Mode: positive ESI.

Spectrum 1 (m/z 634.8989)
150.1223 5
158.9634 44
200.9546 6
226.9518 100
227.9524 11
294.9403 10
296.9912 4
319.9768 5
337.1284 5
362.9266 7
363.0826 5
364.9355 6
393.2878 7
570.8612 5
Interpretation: Likely inorganic or metal-containing ion. RT 12.3 min.

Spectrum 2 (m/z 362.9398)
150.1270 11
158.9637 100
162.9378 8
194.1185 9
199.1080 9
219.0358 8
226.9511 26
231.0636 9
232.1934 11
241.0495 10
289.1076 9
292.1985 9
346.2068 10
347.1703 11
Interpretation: Likely inorganic or metal-containing ion. This scan alone may not settle the call. RT 13.2 min.

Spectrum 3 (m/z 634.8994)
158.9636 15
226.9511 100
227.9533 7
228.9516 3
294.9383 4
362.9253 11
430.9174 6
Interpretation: Likely inorganic or metal-containing ion. RT 13.1 min.

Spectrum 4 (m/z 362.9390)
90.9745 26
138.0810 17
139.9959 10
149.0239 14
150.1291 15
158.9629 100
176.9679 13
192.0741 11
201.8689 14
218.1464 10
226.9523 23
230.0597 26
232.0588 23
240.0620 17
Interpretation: Likely inorganic or metal-containing ion. This scan alone may not settle the call. RT 12.1 min.

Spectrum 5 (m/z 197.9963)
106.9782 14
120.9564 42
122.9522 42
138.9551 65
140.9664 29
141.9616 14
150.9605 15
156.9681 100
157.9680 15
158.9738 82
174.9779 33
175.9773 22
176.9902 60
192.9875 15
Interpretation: Likely inorganic or metal-containing ion. This scan alone may not settle the call. RT 14.0 min.

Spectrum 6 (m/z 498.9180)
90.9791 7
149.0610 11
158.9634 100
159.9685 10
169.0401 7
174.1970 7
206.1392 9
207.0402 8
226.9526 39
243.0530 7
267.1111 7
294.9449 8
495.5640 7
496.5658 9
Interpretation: Likely inorganic or metal-containing ion. This scan alone may not settle the call. RT 11.8 min.

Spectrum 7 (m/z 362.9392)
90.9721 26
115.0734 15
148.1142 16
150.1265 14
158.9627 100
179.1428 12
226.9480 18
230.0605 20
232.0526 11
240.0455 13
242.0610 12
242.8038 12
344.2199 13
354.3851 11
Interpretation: Likely inorganic or metal-containing ion. This scan alone may not settle the call. RT 12.6 min.

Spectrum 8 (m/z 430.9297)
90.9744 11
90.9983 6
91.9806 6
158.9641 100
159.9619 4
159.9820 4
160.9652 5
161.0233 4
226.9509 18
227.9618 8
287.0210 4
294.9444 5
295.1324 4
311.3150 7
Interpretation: Likely inorganic or metal-containing ion. RT 13.1 min.

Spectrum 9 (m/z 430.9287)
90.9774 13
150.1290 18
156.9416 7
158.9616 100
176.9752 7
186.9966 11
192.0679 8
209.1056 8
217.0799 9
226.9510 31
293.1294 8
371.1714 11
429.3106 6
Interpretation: Likely inorganic or metal-containing ion. RT 12.0 min.

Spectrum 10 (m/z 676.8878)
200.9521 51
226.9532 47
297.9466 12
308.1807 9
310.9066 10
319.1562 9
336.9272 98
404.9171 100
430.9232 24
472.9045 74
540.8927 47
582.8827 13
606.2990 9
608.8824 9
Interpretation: Likely inorganic or metal-containing ion. This scan alone may not settle the call. RT 13.1 min.

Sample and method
Organism: Acropora yongei
Instrument: maXis
Study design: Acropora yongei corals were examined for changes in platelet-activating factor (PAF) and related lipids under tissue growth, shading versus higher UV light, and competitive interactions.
Material: coral tissue extract
Method: C18 UPLC, positive ESI, maXis Q-TOF
Extract: 70% methanol
Project: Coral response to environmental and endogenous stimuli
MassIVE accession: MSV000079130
